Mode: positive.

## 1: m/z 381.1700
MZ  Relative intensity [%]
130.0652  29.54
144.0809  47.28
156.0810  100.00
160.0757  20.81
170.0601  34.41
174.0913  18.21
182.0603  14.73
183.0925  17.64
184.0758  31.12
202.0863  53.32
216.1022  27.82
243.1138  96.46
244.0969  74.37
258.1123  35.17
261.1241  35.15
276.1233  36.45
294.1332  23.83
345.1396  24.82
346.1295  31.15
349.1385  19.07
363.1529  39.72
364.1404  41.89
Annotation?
Reads as calcium adduct ion (CaC17H29N2O5+). RT 4.1 min.

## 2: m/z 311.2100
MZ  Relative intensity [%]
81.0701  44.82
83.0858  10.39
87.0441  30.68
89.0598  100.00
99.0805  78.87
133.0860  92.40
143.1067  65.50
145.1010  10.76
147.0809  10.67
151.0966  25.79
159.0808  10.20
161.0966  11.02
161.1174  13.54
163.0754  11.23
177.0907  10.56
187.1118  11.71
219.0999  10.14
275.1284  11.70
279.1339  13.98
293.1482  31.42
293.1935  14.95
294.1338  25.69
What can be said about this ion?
Fragments with one fitting formula: 161.1174 C8H17O3+, 145.1010 C11H13+, 133.0860 C6H13O3+, 99.0805 C6H11O+, 89.0598 C4H9O2+, 87.0441 C4H7O2+, 83.0858 C6H11+, 81.0701 C6H9+. Commonly read as 133.0860 (polyethylene glycol unit), 89.0598 (polyethylene glycol unit), though other structures fit. RT 4.2 min.

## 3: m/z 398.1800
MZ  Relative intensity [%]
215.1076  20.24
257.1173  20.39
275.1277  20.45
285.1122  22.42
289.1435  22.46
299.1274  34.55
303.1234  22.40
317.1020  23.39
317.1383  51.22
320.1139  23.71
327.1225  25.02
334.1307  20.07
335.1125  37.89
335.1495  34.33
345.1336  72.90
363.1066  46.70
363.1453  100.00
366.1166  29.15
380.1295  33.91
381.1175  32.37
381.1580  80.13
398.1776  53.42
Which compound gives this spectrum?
No annotation. RT 4.2 min.

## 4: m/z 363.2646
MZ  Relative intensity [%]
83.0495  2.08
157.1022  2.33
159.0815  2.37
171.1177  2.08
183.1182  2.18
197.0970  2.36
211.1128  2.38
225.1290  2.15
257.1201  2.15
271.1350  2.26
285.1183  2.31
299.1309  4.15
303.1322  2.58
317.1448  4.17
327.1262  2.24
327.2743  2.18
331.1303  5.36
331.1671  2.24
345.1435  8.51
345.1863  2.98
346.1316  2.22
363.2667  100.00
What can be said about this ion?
Fragments with one fitting formula: 83.0495 C5H7O+. RT 4.2 min.

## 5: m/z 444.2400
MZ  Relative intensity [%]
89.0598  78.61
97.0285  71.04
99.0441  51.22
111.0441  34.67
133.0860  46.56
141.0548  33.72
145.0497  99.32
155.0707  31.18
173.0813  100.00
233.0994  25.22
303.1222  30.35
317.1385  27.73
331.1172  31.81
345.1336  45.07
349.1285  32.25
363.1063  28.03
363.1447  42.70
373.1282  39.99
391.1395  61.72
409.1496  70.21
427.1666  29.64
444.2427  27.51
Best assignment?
Fragments with one fitting formula: 155.0707 C8H11O3+, 145.0497 C6H9O4+, 141.0548 C7H9O3+, 133.0860 C6H13O3+, 111.0441 C6H7O2+, 99.0441 C5H7O2+, 97.0285 C5H5O2+, 89.0598 C4H9O2+. Commonly read as 133.0860 (polyethylene glycol unit), 89.0598 (polyethylene glycol unit), though other structures fit. RT 4.2 min.

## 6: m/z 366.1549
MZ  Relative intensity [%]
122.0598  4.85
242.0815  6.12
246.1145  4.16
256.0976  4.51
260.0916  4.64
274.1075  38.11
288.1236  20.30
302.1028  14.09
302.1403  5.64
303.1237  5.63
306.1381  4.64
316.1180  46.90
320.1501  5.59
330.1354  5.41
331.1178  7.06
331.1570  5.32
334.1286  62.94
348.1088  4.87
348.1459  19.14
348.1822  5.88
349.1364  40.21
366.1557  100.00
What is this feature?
Mass differences fit CH4O to 334.1286, H2O + NH3 to 331.1178. Ion C18H24NO7+, likely [M+H]+ of C18H23NO7; structure open. RT 4.2 min.

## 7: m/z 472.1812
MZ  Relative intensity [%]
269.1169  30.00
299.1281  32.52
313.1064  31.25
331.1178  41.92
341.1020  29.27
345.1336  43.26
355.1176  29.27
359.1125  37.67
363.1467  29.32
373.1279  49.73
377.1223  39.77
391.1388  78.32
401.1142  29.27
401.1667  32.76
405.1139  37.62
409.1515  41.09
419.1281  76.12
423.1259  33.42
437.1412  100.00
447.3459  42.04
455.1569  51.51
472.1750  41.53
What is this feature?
Ion formula C21H30NO11+; adduct and structure open. RT 4.3 min.

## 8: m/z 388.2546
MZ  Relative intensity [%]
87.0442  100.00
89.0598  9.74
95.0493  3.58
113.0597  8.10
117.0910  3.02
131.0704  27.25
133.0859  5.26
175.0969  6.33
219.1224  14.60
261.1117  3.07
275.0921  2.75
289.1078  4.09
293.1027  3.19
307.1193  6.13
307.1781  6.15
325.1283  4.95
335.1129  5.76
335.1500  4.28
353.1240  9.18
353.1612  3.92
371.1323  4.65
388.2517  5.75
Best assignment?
Tentatively Octaethylene glycol, OCCOCCOCCOCCOCCOCCOCCOCCO (C16H34O9, [M+NH4]+). RT 4.3 min.
Possible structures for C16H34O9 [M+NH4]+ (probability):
  Octaethylene glycol, OCCOCCOCCOCCOCCOCCOCCOCCO 0.56
  none of these 0.44

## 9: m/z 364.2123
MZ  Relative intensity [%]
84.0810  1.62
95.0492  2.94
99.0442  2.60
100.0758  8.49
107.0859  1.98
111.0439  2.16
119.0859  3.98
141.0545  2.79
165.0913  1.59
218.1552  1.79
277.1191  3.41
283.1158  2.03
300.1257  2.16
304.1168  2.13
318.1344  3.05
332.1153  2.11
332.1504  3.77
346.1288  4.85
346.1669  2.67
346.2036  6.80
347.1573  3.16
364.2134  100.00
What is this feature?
Mass differences fit C6H10O4 to 218.1552. Ion formula C20H30NO5+; adduct and structure open. RT 4.3 min.

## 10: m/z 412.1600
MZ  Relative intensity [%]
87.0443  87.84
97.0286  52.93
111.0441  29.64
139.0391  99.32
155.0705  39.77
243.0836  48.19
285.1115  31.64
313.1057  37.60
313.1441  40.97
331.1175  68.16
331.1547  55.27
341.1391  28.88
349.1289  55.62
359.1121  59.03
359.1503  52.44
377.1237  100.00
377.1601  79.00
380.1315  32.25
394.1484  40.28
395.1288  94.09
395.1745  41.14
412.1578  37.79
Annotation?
Mass differences fit H2O to 394.1484, H2O + NH3 to 377.1237. Ion formula C19H26NO9+; adduct and structure open. This scan alone may not settle the call. RT 4.3 min.

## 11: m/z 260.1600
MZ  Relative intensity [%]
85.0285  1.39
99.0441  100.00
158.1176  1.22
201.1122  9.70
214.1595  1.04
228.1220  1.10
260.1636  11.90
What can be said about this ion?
Fragments with one fitting formula: 99.0441 C5H7O2+. Candidate ion formulas, none certain: C11H22N3O4+, score 0.25. RT 4.4 min.

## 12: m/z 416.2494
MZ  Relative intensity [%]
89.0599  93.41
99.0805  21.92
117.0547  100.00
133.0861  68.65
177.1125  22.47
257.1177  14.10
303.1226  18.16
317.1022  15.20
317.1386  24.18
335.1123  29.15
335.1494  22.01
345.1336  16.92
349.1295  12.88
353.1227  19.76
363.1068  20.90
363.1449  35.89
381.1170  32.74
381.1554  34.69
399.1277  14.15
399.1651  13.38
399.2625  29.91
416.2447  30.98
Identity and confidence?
Ion formula C17H38NO10+; adduct and structure open. This scan alone may not settle the call. Some main peaks are unassigned, so the spectrum may be mixed. RT 4.4 min.

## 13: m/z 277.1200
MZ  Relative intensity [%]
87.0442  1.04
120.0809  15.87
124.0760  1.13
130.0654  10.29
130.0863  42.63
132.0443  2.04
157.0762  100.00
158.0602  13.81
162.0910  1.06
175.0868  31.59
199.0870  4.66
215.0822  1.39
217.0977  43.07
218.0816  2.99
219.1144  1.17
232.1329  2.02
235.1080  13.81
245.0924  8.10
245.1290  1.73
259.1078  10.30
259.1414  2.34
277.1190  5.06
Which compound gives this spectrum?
Fragments with one fitting formula: 157.0762 C10H9N2+, 130.0863 C6H12NO2+, 130.0654 C9H8N+, 120.0809 C8H10N+. Commonly read as 120.0809 (phenylalanine immonium), though other structures fit. RT 4.4 min.

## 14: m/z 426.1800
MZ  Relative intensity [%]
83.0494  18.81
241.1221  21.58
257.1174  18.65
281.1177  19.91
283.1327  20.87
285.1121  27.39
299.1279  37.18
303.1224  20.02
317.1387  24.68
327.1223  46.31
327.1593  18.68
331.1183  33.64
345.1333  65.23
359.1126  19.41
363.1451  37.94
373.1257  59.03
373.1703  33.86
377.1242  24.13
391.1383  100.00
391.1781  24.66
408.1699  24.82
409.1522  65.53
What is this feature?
Mass differences fit H2O to 408.1699. Fragments with one fitting formula: 83.0494 C5H7O+. RT 4.4 min.

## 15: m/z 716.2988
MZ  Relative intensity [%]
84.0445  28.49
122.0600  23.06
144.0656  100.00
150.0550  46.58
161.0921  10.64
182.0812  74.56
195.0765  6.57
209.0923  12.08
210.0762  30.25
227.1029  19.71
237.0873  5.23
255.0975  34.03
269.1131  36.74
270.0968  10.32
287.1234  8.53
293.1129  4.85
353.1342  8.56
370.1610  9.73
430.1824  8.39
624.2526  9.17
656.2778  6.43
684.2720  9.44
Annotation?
Best ion formula, uncertain: C30H46N5O15+. RT 4.5 min.

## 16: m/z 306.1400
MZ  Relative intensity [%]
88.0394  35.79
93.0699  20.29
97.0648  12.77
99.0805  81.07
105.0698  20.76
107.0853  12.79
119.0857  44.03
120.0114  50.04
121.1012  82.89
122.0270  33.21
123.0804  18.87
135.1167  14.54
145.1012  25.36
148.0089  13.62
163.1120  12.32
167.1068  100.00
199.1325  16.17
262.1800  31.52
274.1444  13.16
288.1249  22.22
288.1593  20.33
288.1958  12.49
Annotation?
Fragments with one fitting formula: 105.0698 C8H9+, 99.0805 C6H11O+, 97.0648 C6H9O+, 93.0699 C7H9+, 88.0394 C3H6NO2+. RT 4.5 min.

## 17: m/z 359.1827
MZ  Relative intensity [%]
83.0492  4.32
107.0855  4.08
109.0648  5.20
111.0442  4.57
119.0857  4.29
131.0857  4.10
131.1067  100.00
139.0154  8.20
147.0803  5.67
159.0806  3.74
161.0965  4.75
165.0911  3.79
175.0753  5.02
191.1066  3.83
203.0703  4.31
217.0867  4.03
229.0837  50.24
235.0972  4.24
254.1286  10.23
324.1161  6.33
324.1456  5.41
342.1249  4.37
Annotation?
Best ion formula, uncertain: C19H28NaO5+. This scan alone may not settle the call. RT 4.5 min.

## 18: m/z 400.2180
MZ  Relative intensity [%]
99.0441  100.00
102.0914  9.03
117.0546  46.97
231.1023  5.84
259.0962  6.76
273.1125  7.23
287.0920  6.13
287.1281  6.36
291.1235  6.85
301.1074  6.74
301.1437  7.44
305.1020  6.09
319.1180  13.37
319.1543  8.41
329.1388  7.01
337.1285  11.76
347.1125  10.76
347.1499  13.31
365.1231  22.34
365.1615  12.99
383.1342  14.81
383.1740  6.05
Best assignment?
Ion C16H34NO10+, likely [M+NH4]+ of C16H30O10; structure open. This scan alone may not settle the call. RT 4.5 min.
Possible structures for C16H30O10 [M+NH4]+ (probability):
  O=C(O)CCOCCOCCOCCOCCOCCOCCC(=O)O 0.11
  COC(=O)COCCOCCOCCOCCOCCOCC(=O)OC 0.03
  none of these 0.86

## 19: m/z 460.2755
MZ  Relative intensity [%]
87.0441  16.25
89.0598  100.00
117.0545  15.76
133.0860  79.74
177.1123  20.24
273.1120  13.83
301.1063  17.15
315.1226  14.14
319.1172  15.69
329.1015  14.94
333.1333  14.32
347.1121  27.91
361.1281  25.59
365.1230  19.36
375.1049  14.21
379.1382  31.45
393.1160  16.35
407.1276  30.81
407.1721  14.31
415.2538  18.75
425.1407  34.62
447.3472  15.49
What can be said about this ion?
Mass differences fit CH3NO to 415.2538. Ion C19H42NO11+, likely [M+NH4]+ of C19H38O11; structure open. Some main peaks are unassigned, so the spectrum may be mixed. RT 4.5 min.

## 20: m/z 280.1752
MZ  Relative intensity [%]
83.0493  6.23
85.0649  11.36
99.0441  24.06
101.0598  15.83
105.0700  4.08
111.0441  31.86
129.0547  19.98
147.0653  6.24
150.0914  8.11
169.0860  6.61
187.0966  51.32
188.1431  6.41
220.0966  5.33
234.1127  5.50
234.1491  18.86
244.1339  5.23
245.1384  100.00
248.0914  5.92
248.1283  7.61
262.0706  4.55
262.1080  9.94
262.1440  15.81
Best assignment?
Reads as magnesium adduct ion (MgC14H26NO3+). RT 4.5 min.

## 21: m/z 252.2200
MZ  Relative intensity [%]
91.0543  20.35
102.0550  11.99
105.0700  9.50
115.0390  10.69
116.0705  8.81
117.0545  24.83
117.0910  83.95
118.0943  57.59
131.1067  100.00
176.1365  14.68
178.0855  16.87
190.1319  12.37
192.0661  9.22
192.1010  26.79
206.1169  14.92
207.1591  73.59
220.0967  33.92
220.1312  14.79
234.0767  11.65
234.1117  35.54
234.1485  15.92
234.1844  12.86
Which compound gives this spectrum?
Unknown. RT 4.5 min.

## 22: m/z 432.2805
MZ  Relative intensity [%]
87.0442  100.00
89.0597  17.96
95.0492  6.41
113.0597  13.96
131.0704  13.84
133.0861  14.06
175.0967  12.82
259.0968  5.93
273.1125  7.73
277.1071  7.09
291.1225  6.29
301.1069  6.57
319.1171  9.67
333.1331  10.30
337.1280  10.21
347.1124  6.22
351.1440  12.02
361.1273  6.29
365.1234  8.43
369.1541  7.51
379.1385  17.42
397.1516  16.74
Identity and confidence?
[M+NH4]+ of C18H38O10; probably Nonaethylene glycol, OCCOCCOCCOCCOCCOCCOCCOCCOCCO or a near isomer. RT 4.6 min.
Possible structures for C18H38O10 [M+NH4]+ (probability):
  Nonaethylene glycol, OCCOCCOCCOCCOCCOCCOCCOCCOCCO 0.28
  none of these 0.72

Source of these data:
Source given for the study: environmental samples
MS platform: Q Exactive
Study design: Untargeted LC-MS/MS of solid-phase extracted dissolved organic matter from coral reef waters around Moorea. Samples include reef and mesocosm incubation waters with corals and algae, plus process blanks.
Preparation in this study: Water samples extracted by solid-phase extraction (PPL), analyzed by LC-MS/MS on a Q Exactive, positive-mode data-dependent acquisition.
This injection: extract: solid-phase extraction (PPL); setting: coral reef, Moorea; material: reef seawater dissolved organic matter (PPL extract)
Title: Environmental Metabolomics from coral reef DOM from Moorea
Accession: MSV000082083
